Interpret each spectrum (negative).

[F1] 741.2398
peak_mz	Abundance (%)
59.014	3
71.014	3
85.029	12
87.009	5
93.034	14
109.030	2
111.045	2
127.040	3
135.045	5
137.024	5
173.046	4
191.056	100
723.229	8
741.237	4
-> Candidate ion formulas, none certain: C37H41O16-, score 0.84; C38H37N4O12-, score 0.14. If right, neutral C37H42O16, [M-H]-. Assuming C37H41O16-: assigned ions: 723.229 C37H39O15-, 191.056 C7H11O6-, 137.024 C7H5O3-, 135.045 C8H7O2-, 93.034 C6H5O-, 87.009 C3H3O3-, 85.029 C4H5O2-. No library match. Energy setting: 27.5.

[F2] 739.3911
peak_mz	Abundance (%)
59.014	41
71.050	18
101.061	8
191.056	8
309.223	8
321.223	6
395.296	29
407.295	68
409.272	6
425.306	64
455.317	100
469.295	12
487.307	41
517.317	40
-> Likely formula C36H56O12 ([M+CH3COO]-, ion C38H59O14-). Likely class: Prenol lipids. (p = 0.75). Energy setting: 27.5.
Peak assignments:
- 59.014 C2H3O2-
- 71.050 C4H7O-
- 101.061 C5H9O2-
- 191.056 C7H11O6-
- 309.223 C22H29O-
- 321.223 C23H29O-
- 395.296 C27H39O2-
- 407.295 C28H39O2-
- 425.306 C28H41O3-
- 455.317 C29H43O4-
- 469.295 C29H41O5-
- 487.307 C29H43O6-
- 517.317 C30H45O7-

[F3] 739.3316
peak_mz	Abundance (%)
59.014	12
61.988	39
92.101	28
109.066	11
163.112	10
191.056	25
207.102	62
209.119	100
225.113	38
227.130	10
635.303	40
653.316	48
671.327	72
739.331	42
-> Low-mass fragments fit 163.112 C11H15O-, 109.066 C7H9O-, 59.014 C2H3O2-. No formula scored well. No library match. Energy setting: 27.5.

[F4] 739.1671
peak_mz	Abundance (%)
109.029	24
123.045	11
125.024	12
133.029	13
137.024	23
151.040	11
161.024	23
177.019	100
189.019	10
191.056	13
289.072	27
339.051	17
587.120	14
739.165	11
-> Likely cinchonain IIa, O=C1CC(c2ccc(O)c(O)c2)c2c(cc(O)c3c2OC(c2ccc(O)c(O)c2)C(O)C3c2c(O)cc(O)c3c2OC(c2ccc(O)c(O)c2)C(O)C3)O1 (C39H32O15, [M-H]-). Likely class: Flavonoids. (p = 0.72). Energy setting: 27.5.
Candidates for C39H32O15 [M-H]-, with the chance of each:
- cinchonain IIa, O=C1CC(c2ccc(O)c(O)c2)c2c(cc(O)c3c2OC(c2ccc(O)c(O)c2)C(O)C3c2c(O)cc(O)c3c2OC(c2ccc(O)c(O)c2)C(O)C3)O1 (72%)
- other (28%)
Peak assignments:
- 109.029 C6H5O2- (*c1ccc(O)c(O)c1)
- 123.045 C7H7O2-
- 125.024 C6H5O3-
- 133.029 C8H5O2-
- 137.024 C7H5O3-
- 151.040 C8H7O3-
- 161.024 C9H5O3-
- 177.019 C9H5O4-
- 191.056 C7H11O6-
- 289.072 C15H13O6- (*c1c(O)cc(O)c2c1OC(c1ccc(O)c(O)c1)C(O)C2)
- 339.051 C18H11O7-
- 587.120 C31H23O12-
- 739.165 precursor

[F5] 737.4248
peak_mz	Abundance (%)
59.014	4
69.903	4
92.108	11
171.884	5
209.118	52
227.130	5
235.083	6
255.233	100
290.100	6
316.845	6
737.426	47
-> Candidate ion formulas, none certain: C43H61O10-, score 0.72. If right, neutral C43H62O10, [M-H]-. Assuming C43H61O10-: peaks explained: 255.233 C16H31O2-, 235.083 C9H15O7-, 209.118 C12H17O3-, 59.014 C2H3O2-. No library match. Energy setting: 27.5.

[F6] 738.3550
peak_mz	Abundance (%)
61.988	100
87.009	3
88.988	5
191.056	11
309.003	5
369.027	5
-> Candidate ion formulas, none certain: C33H56NO17-, score 0.83. Assuming C33H56NO17-: fragments: 191.056 C7H11O6-, 88.988 C2HO4-. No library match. Energy setting: 27.5.

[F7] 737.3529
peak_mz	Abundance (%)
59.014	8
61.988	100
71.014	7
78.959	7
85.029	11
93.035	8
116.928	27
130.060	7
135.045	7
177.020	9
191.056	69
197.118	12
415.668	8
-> Low-mass fragments fit 93.035 C6H5O-, 85.029 C4H5O2-, 71.014 C3H3O2-, 59.014 C2H3O2-. No formula scored well. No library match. Energy setting: 27.5.

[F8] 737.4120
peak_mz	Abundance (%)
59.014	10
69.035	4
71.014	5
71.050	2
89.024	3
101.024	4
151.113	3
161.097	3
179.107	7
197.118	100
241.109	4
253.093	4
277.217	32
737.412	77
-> Likely formula C39H62O13 ([M-H]-, ion C39H61O13-). (p = 0.77). Energy setting: 27.5.
Peak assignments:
- 59.014 C2H3O2-
- 69.035 C4H5O-
- 71.014 C3H3O2-
- 179.107 C11H15O2-
- 197.118 C11H17O3-
- 241.109 C12H17O5-
- 277.217 C18H29O2-
- 737.412 precursor

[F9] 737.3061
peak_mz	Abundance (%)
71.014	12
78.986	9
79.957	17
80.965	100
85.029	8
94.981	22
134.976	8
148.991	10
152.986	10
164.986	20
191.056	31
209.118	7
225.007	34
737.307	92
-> Tentative composition C33H53O16S-. (p = 0.77). Energy setting: 27.5.
Peak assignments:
- 71.014 C3H3O2-
- 78.986 CH3O2S-
- 80.965 HO3S-
- 85.029 C4H5O2-
- 94.981 CH3O3S-
- 134.976 C3H3O4S-
- 148.991 C4H5O4S-
- 152.986 C3H5O5S-
- 164.986 C4H5O5S-
- 191.056 C7H11O6-
- 209.118 C12H17O3-
- 225.007 C6H9O7S-
- 737.307 precursor

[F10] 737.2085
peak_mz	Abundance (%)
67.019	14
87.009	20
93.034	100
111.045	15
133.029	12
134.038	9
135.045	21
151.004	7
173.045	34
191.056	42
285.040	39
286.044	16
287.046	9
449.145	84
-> Low-mass fragments fit 111.045 C6H7O2-, 93.034 C6H5O-, 87.009 C3H3O3-, 67.019 C4H3O-. Commonly read as 93.034 (phenolate), though other structures fit. Candidate ion formulas, none certain: C25H41N2O23-, score 0.36. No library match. Energy setting: 27.5.

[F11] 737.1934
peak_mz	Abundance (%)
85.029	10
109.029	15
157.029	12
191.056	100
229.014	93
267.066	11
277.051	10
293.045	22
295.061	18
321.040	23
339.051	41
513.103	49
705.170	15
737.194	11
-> Likely formula C33H38O19 ([M-H]-, ion C33H37O19-). (p = 0.76). Energy setting: 27.5.
Peak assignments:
- 85.029 C4H5O2-
- 109.029 C6H5O2-
- 191.056 C7H11O6-
- 267.066 C16H11O4-
- 277.051 C17H9O4-
- 293.045 C17H9O5-
- 295.061 C17H11O5-
- 339.051 C18H11O7-
- 513.103 C25H21O12-
- 737.194 precursor

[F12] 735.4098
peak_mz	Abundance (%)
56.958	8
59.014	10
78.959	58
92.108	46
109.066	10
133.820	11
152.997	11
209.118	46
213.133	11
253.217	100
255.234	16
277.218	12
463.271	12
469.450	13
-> Low-mass fragments fit 109.066 C7H9O-, 59.014 C2H3O2-. No formula scored well. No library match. Energy setting: 27.5.

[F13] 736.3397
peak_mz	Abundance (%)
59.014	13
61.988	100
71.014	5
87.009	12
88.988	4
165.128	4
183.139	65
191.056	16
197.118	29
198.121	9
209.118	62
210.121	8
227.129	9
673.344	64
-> Low-mass fragments fit 87.009 C3H3O3-, 59.014 C2H3O2-. No formula scored well. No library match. Energy setting: 27.5.

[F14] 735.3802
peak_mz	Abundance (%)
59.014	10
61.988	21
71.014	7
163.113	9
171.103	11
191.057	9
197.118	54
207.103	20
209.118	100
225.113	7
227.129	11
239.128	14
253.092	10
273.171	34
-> Low-mass fragments fit 171.103 C9H15O3-, 163.113 C11H15O-, 71.014 C3H3O2-, 59.014 C2H3O2-. Candidate ion formulas, none certain: C36H55N4O12-, score 0.15. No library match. Energy setting: 27.5.

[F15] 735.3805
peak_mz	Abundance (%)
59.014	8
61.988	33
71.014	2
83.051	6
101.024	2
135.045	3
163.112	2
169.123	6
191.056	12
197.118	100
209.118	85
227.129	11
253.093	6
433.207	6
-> Low-mass fragments fit 169.123 C10H17O2-, 83.051 C5H7O-, 59.014 C2H3O2-. Candidate ion formulas, none certain: C36H55N4O12-, score 0.10. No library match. Energy setting: 27.5.

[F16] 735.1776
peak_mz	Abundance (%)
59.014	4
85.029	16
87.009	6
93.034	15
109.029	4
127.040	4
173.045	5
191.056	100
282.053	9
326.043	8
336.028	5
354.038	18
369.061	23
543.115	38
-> Tentative composition C33H35O19-. (p = 0.59). Energy setting: 27.5.
Peak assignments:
- 85.029 C4H5O2-
- 87.009 C3H3O3-
- 93.034 C6H5O-
- 109.029 C6H5O2-
- 127.040 C6H7O3-
- 173.045 C7H9O5-
- 191.056 C7H11O6-
- 354.038 C18H10O8-•
- 369.061 C19H13O8-
- 543.115 C26H23O13-

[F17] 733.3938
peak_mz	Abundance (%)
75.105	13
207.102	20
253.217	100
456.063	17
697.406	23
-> Candidate ion formulas, none certain: C43H57O10-, score 0.31. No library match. Energy setting: 27.5.

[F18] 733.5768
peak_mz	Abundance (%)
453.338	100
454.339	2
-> Tentative composition C48H77O5-. (p = 0.62). Energy setting: 27.5.
Peak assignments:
- 453.338 C30H45O3-

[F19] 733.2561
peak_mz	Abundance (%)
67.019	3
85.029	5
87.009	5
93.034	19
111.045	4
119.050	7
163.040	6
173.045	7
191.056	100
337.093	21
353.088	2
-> Candidate ion formulas, none certain: C32H45O19-, score 0.66. Assuming C32H45O19-: main product ions: 337.093 C16H17O8-, 191.056 C7H11O6-, 173.045 C7H9O5-, 163.040 C9H7O3-, 119.050 C8H7O-, 111.045 C6H7O2-, 93.034 C6H5O-, 87.009 C3H3O3-, 85.029 C4H5O2-. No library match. Energy setting: 27.5.

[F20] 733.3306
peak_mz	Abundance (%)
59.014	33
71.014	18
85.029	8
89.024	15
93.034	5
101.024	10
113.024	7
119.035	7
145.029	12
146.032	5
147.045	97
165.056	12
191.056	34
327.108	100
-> Low-mass fragments fit 119.035 C4H7O4-, 113.024 C5H5O3-, 101.024 C4H5O3-, 93.034 C6H5O-, 89.024 C3H5O3-, 85.029 C4H5O2-, 71.014 C3H3O2-, 59.014 C2H3O2-. Commonly read as 89.024 (lactate), though other structures fit. No formula scored well. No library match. Energy setting: 27.5.

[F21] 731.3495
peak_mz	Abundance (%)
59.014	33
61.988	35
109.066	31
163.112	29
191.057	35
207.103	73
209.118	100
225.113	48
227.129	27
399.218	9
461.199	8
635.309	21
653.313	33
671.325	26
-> Low-mass fragments fit 109.066 C7H9O-, 59.014 C2H3O2-. No formula scored well. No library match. Energy setting: 27.5.

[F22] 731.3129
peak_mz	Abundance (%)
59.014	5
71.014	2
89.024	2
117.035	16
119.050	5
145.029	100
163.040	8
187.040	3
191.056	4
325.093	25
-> Candidate ion formulas, none certain: C34H51O17-, score 0.69. If right, neutral C34H52O17, [M-H]-. Assuming C34H51O17-: fragment formulas: 325.093 C15H17O8-, 191.056 C7H11O6-, 163.040 C9H7O3-, 145.029 C9H5O2-, 119.050 C8H7O-, 117.035 C8H5O-, 59.014 C2H3O2-. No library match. Energy setting: 27.5.

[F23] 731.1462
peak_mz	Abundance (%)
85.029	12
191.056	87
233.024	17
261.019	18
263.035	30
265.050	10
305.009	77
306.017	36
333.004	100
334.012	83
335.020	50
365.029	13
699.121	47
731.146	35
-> Neutral losses: CH4O to 699.121. Candidate ion formulas, none certain: C33H31O19-, score 0.78. If right, neutral C33H32O19, [M-H]-. Assuming C33H31O19-: main product ions: 699.121 C32H27O18-, 265.050 C16H9O4-, 191.056 C7H11O6-, 85.029 C4H5O2-. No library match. Energy setting: 27.5.

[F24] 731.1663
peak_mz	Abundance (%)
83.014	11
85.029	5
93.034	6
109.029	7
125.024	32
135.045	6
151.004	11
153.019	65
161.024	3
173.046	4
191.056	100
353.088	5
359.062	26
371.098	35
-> Candidate ion formulas, none certain: C30H35O21-, score 0.85; C41H32O11P-, score 0.11. If right, neutral C30H36O21, [M-H]-. Assuming C30H35O21-: main product ions: 371.098 C16H19O10-, 359.062 C14H15O11-, 353.088 C16H17O9-, 191.056 C7H11O6-, 173.046 C7H9O5-, 153.019 C7H5O4-, 135.045 C8H7O2-, 125.024 C6H5O3-, 109.029 C6H5O2-, 93.034 C6H5O-, 85.029 C4H5O2-, 83.014 C4H3O2-. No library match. Energy setting: 27.5.

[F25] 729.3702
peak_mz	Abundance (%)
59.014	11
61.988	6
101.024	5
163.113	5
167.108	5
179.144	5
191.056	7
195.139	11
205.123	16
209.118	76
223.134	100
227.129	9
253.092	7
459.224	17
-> Candidate ion formulas, none certain: C36H57O15-, score 0.53. Assuming C36H57O15-: fragment formulas: 459.224 C22H35O10-, 253.092 C9H17O8-, 227.129 C12H19O4-, 223.134 C13H19O3-, 209.118 C12H17O3-, 205.123 C13H17O2-, 195.139 C12H19O2-, 191.056 C7H11O6-, 179.144 C12H19O-, 167.108 C10H15O2-, 163.113 C11H15O-, 101.024 C4H5O3-, 59.014 C2H3O2-. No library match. Energy setting: 27.5.

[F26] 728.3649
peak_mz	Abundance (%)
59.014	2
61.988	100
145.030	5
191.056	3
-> Candidate ion formulas, none certain: C39H54NO12-, score 0.36. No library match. Energy setting: 27.5.

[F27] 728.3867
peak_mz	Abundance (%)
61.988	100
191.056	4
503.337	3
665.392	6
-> Candidate ion formulas, none certain: C36H58NO14-, score 0.26. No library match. Energy setting: 27.5.

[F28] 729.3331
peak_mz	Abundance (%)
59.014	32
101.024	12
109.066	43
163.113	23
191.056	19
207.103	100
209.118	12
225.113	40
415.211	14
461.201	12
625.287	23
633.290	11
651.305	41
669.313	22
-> Tentative composition C35H53O16-. (p = 0.60). Energy setting: 27.5.
Peak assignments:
- 59.014 C2H3O2-
- 101.024 C4H5O3-
- 109.066 C7H9O-
- 163.113 C11H15O-
- 191.056 C7H11O6-
- 207.103 C12H15O3-
- 209.118 C12H17O3-
- 225.113 C12H17O4-
- 415.211 C24H31O6-
- 461.201 C21H33O11-
- 625.287 C31H45O13-
- 633.290 C33H45O12- loss of C2H8O4
- 669.313 C33H49O14- loss of C2H4O2

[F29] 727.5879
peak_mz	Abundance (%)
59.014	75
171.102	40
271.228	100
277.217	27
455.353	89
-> Tentative composition C46H79O6-. (p = 0.68). Energy setting: 27.5.
Peak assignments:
- 59.014 C2H3O2-
- 171.102 C9H15O3-
- 271.228 C16H31O3-
- 277.217 C18H29O2-
- 455.353 C30H47O3-

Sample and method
Organism listed for the study: Nerium oleander
Instrument: Q Exactive
Study: Reference metabolome of Nerium oleander, several tissues, redundant spectra removed
